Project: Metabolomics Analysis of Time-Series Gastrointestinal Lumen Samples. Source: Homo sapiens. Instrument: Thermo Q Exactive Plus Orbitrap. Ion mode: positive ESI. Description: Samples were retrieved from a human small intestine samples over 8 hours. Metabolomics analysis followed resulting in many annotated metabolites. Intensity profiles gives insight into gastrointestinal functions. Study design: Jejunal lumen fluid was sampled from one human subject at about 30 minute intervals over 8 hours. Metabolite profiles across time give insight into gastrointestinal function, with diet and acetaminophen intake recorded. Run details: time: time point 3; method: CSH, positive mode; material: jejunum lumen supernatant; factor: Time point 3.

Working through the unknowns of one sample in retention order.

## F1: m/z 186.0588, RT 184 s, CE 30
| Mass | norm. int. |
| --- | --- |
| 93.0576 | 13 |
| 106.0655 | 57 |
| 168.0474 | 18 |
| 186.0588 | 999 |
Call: Best ion formula, uncertain: C8H12NO2S+. This spectrum alone may not be enough to confirm it. Confidence 0.76.
Fragment ions: 93.0576 = C6H7N+•; 106.0655 = C7H8N+ (CH4O2S lost); 168.0474 = C8H10NOS+ (H2O lost); 186.0588 = precursor

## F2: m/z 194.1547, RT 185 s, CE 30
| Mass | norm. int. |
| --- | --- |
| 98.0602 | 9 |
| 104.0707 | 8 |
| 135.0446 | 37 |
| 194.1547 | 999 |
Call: Composition C12H20NO+; not identified further. Possibly formed in the source.

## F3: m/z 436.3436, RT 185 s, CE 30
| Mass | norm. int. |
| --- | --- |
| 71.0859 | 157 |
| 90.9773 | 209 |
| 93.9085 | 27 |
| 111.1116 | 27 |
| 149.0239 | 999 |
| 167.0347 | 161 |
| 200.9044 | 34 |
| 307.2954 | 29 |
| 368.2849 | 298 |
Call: Likely formula C26H42O4 ([M+NH4]+, ion C26H46NO4+). Likely class: Benzene and substituted derivatives. Confidence 0.90.
Chance of each structure for C26H42O4 [M+NH4]+: Dinonyl phthalate, CCCCCCCCCOC(=O)c1ccccc1C(=O)OCCCCCCCCC 0.11; Octyl decyl phthalate, CCCCCCCCCCOC(=O)c1ccccc1C(=O)OCCCCCCCC 0.05; 1-O-heptyl 2-O-undecyl benzene-1,2-dicarboxylate, CCCCCCCCCCCOC(=O)c1ccccc1C(=O)OCCCCCCC 0.04; bis(2-ethylheptyl) benzene-1,2-dicarboxylate, CCCCCC(CC)COC(=O)c1ccccc1C(=O)OCC(CC)CCCCC 0.03; none of these 0.77
Fragment ions: 71.0859 = C5H11+; 149.0239 = C8H5O3+; 167.0347 = C8H7O4+

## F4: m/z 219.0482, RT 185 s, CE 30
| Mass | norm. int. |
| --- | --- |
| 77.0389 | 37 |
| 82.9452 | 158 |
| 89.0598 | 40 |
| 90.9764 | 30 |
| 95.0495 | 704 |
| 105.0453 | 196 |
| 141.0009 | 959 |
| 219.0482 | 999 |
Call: Likely Diphenylsulfone, O=S(=O)(c1ccccc1)c1ccccc1 (C12H10O2S, [M+H]+). Likely class: Benzene and substituted derivatives. Confidence 0.89.
Chance of each structure for C12H10O2S [M+H]+: Diphenylsulfone, O=S(=O)(c1ccccc1)c1ccccc1 0.89; none of these 0.11
Fragment ions: 95.0495 = C6H7O+; 141.0009 = C6H5O2S+ (piece *S(=O)(=O)c1ccccc1); 219.0482 = precursor

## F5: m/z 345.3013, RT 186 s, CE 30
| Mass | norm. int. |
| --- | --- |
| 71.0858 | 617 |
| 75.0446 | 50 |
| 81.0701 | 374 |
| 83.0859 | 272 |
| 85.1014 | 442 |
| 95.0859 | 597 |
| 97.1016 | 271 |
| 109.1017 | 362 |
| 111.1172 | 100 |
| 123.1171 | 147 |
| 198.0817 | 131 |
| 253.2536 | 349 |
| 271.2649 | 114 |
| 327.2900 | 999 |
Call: Likely the lipid MG 17:0 (C20H40O4, [M+H]+). Confidence 0.76.
Fragment ions: 71.0858 = C5H11+; 75.0446 = C3H7O2+; 81.0701 = C6H9+; 83.0859 = C6H11+; 85.1014 = C6H13+; 95.0859 = C7H11+; 97.1016 = C7H13+; 109.1017 = C8H13+; 111.1172 = C8H15+; 123.1171 = C9H15+; 253.2536 = C17H33O+ (C3H8O3 lost); 271.2649 = C17H35O2+ (C3H6O2 lost); 327.2900 = C20H39O3+ (H2O lost)

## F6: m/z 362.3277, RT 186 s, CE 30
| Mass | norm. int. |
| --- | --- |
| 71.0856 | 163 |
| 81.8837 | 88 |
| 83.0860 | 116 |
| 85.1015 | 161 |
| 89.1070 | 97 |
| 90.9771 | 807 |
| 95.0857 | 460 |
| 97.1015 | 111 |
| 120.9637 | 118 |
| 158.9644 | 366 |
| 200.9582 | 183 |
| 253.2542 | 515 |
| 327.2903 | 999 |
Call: Tentatively the lipid MG 17:0 (C20H40O4, [M+NH4]+). Confidence 0.53.
Fragment ions: 71.0856 = C5H11+; 83.0860 = C6H11+; 85.1015 = C6H13+; 95.0857 = C7H11+; 97.1015 = C7H13+; 253.2542 = C17H33O+; 327.2903 = C20H39O3+ (H2O + NH3 lost)

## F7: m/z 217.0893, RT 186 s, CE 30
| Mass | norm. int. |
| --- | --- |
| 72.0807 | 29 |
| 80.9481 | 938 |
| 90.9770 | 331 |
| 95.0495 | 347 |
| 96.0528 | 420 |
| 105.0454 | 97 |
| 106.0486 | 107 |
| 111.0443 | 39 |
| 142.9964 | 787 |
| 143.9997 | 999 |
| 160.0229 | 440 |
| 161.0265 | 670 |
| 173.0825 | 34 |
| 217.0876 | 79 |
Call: Precursor loses C4H8 to 161.0265. Fragments with one fitting formula: 95.0495 C6H7O+. No confident formula. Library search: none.

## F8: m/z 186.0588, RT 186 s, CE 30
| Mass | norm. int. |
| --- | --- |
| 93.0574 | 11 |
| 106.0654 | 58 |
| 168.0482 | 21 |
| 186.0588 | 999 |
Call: Best ion formula, uncertain: C8H12NO2S+. This spectrum alone may not be enough to confirm it. Confidence 0.82.
Fragment ions: 93.0574 = C6H7N+•; 106.0654 = C7H8N+ (CH4O2S lost); 168.0482 = C8H10NOS+ (H2O lost); 186.0588 = precursor

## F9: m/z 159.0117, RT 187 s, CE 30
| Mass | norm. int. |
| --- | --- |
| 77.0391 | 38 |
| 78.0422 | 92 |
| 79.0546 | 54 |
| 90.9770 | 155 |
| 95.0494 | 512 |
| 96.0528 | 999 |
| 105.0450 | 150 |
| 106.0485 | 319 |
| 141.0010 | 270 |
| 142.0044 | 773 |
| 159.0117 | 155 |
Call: Composition C6H7O3S+; not identified further. Some main peaks are unassigned, so the spectrum may be mixed. The spectrum may be mixed.

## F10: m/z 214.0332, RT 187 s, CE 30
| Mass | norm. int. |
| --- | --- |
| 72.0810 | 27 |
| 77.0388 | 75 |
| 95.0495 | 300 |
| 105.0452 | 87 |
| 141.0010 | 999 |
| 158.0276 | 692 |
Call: No confident formula. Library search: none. The spectrum may be mixed.

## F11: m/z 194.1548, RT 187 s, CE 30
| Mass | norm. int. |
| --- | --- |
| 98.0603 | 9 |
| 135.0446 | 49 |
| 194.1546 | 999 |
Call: Composition C12H20NO+; not identified further. Possibly formed in the source.

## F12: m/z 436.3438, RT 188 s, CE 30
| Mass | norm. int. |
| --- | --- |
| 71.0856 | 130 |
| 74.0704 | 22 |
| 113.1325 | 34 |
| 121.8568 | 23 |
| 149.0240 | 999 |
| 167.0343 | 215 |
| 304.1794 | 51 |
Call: Likely formula C26H42O4 ([M+NH4]+, ion C26H46NO4+). Likely class: Benzene and substituted derivatives. Confidence 0.93.
Chance of each structure for C26H42O4 [M+NH4]+: Dinonyl phthalate, CCCCCCCCCOC(=O)c1ccccc1C(=O)OCCCCCCCCC 0.11; Octyl decyl phthalate, CCCCCCCCCCOC(=O)c1ccccc1C(=O)OCCCCCCCC 0.05; 1-O-heptyl 2-O-undecyl benzene-1,2-dicarboxylate, CCCCCCCCCCCOC(=O)c1ccccc1C(=O)OCCCCCCC 0.04; bis(2-ethylheptyl) benzene-1,2-dicarboxylate, CCCCCC(CC)COC(=O)c1ccccc1C(=O)OCC(CC)CCCCC 0.03; none of these 0.77
Fragment ions: 71.0856 = C5H11+; 149.0240 = C8H5O3+; 167.0343 = C8H7O4+

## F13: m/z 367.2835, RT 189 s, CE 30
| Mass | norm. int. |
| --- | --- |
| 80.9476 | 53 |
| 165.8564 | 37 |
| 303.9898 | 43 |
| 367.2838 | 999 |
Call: Composition C20H40NaO4+; not identified further. This ion alone may not settle the call.

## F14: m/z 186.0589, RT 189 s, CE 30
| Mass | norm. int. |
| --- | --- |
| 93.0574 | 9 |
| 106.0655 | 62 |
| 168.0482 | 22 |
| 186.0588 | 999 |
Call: Best ion formula, uncertain: C8H12NO2S+. This spectrum alone may not be enough to confirm it. Confidence 0.83.
Fragment ions: 93.0574 = C6H7N+•; 106.0655 = C7H8N+ (CH4O2S lost); 168.0482 = C8H10NOS+ (H2O lost); 186.0588 = precursor

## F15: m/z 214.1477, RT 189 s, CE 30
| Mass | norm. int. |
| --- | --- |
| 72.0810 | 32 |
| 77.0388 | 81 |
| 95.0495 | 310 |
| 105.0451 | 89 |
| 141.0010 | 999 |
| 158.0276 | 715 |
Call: No confident formula. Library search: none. The spectrum may be mixed.
